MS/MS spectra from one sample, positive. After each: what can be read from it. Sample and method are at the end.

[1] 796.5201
57.070 9 C4H9+
67.055 6 C5H7+
71.073 7
71.086 9 C5H11+
81.070 5 C6H9+
85.101 7 C6H13+
86.096 71 C5H12N+
95.085 6 C7H11+
125.000 6
146.982 49 C2H5NaO4P+
162.956 30
184.073 100
613.472 11
737.446 10
796.520 6 C45H76NNaO7P+ precursor
ID: Ion formula probably C45H76NNaO7P+. This ion alone may not settle the call. RT 9.6 min.

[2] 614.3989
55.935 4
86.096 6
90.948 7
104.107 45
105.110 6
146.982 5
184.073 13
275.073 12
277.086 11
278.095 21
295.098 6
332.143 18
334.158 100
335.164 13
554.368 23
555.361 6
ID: Small ions: 104.107 C5H14NO+, 86.096 C5H12N+. Possible markers: 104.107 (choline). No confident formula. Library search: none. RT 9.2 min.

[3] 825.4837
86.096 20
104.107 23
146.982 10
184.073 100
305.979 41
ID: Small ions: 104.107 C5H14NO+, 86.096 C5H12N+. Possible markers: 104.107 (choline). No confident formula. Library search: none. RT 9.0 min.

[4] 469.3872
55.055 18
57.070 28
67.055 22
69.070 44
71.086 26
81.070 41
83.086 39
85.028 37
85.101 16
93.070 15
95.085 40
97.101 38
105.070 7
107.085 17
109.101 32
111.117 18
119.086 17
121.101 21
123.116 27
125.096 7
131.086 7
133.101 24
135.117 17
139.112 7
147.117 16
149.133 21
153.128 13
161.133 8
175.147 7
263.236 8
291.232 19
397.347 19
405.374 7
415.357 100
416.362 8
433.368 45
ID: Precursor loses 3 H2O to 415.357. Formula candidates: C28H53O5+ (score 0.87, explains 96%). The first would be C28H52O5 as [M+H]+. Under C28H53O5+: peaks explained: 433.368 C28H49O3+, 415.357 C28H47O2+, 405.374 C27H49O2+, 397.347 C28H45O+, 263.236 C18H31O+, 175.147 C13H19+, 161.133 C12H17+, 153.128 C10H17O+, 149.133 C11H17+, 147.117 C11H15+, 139.112 C9H15O+, 135.117 C10H15+, 133.101 C10H13+, 131.086 C10H11+, 125.096 C8H13O+, 123.116 C9H15+, 121.101 C9H13+, 119.086 C9H11+, 111.117 C8H15+, 109.101 C8H13+, 107.085 C8H11+, 105.070 C8H9+, 97.101 C7H13+, 95.085 C7H11+, 93.070 C7H9+, 85.101 C6H13+, 85.028 C4H5O2+, 83.086 C6H11+, 81.070 C6H9+, 71.086 C5H11+, 69.070 C5H9+, 67.055 C5H7+, 57.070 C4H9+, 55.055 C4H7+. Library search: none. RT 9.4 min.

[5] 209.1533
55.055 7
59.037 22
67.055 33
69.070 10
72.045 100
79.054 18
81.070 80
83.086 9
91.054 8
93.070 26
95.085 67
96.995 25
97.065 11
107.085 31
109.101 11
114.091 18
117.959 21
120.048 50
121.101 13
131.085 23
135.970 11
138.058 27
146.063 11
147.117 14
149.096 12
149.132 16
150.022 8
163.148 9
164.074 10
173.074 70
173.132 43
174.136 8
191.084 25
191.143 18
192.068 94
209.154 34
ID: The ion is C13H21O2+. RT 9.4 min.

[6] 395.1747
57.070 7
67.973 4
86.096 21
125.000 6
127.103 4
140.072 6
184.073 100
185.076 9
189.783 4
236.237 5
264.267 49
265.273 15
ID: Small ions: 86.096 C5H12N+, 57.070 C4H9+. No confident formula. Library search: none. RT 9.0 min.

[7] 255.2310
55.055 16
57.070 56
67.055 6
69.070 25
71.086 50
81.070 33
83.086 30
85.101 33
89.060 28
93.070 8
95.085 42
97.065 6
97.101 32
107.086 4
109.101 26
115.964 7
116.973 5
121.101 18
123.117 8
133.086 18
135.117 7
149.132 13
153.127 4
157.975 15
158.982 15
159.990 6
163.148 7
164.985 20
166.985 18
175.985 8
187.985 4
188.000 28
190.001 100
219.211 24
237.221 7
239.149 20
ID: Precursor loses 2 H2O to 219.211. Small ions: 123.117 C9H15+, 109.101 C8H13+, 97.101 C7H13+, 97.065 C6H9O+, 95.085 C7H11+, 89.060 C4H9O2+, 85.101 C6H13+, 83.086 C6H11+, 81.070 C6H9+, 71.086 C5H11+, 69.070 C5H9+, 67.055 C5H7+, 57.070 C4H9+, 55.055 C4H7+. Possible markers: 89.060 (polyethylene glycol unit). No confident formula. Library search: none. RT 9.0 min.

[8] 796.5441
86.096 28 C5H12N+
125.000 6 C2H6O4P+
146.982 21
184.073 100 C5H15NO4P+
613.478 5 C32H70O8P+
ID: Likely formula C44H78NO9P ([M+H]+, ion C44H79NO9P+). Class: Glycerophospholipids. RT 9.2 min.

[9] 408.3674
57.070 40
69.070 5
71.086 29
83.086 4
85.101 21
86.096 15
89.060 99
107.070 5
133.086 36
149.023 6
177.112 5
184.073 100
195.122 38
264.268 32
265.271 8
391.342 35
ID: Precursor loses NH3 to 391.342. Small ions: 133.086 C6H13O3+, 107.070 C4H11O3+, 89.060 C4H9O2+, 86.096 C5H12N+, 85.101 C6H13+, 71.086 C5H11+, 57.070 C4H9+. Possible markers: 133.086 (polyethylene glycol unit), 89.060 (polyethylene glycol unit). No confident formula. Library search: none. RT 9.2 min.

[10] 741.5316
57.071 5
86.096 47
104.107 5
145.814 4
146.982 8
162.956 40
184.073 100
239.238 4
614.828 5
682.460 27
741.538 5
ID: Precursor loses C3H9N to 682.460. Small ions: 104.107 C5H14NO+, 86.096 C5H12N+. No confident formula. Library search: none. RT 9.0 min.

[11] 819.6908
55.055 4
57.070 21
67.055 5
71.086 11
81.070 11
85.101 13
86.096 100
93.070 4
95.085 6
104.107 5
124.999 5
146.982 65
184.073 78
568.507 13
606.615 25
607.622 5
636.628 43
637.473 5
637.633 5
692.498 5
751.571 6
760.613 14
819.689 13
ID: Small ions: 95.085 C7H11+, 86.096 C5H12N+, 85.101 C6H13+, 81.070 C6H9+, 71.086 C5H11+, 57.070 C4H9+. No confident formula. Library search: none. RT 9.6 min.

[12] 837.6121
57.070 5 C4H9+
67.054 4 C5H7+
81.070 5 C6H9+
86.096 82 C5H12N+
87.100 5
95.085 4 C7H11+
146.982 100
184.073 88 C5H15NO4P+
613.612 5 C39H81O4+
652.597 6
653.612 36
654.602 14 C40H80NO5+
777.606 21
778.588 14 C46H83O7P+•
ID: Ion formula probably C47H86N2O8P+. RT 9.3 min.

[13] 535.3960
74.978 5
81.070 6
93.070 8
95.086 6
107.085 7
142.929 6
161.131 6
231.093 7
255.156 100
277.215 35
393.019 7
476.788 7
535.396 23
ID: Small ions: 107.085 C8H11+, 95.086 C7H11+, 93.070 C7H9+, 81.070 C6H9+. Formula candidates: C30H56NaO6+ (score 0.22, explains 64%). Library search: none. RT 9.7 min.

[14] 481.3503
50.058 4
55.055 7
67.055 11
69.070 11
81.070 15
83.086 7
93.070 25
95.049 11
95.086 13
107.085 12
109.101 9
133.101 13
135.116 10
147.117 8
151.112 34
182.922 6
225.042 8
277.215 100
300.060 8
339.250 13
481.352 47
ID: Small ions: 151.112 C10H15O+, 147.117 C11H15+, 135.116 C10H15+, 133.101 C10H13+, 109.101 C8H13+, 107.085 C8H11+, 95.086 C7H11+, 95.049 C6H7O+, 93.070 C7H9+, 83.086 C6H11+, 81.070 C6H9+, 69.070 C5H9+, 67.055 C5H7+, 55.055 C4H7+. Formula candidates: C28H49O6+ (score 0.31, explains 81%). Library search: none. RT 9.2 min.

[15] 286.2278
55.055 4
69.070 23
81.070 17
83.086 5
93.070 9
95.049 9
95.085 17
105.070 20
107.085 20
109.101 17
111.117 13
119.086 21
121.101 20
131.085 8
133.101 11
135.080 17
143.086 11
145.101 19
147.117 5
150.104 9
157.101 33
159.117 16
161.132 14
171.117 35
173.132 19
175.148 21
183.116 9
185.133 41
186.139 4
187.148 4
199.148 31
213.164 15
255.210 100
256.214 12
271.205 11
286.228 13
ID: Small ions: 173.132 C13H17+, 171.117 C13H15+, 161.132 C12H17+, 159.117 C12H15+, 157.101 C12H13+, 145.101 C11H13+, 143.086 C11H11+, 133.101 C10H13+, 131.085 C10H11+, 121.101 C9H13+, 119.086 C9H11+, 111.117 C8H15+, 109.101 C8H13+, 107.085 C8H11+, 105.070 C8H9+, 95.085 C7H11+, 93.070 C7H9+, 81.070 C6H9+, 69.070 C5H9+. No confident formula. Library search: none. RT 9.0 min.

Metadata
Source: Homo sapiens
Acquired on: Q Exactive
Method: Luna 1.6 um C18 PS
Extract: 80% ethanol
Dose: dilution factor 1
Material: serum (NIST SRM 1950)
Title: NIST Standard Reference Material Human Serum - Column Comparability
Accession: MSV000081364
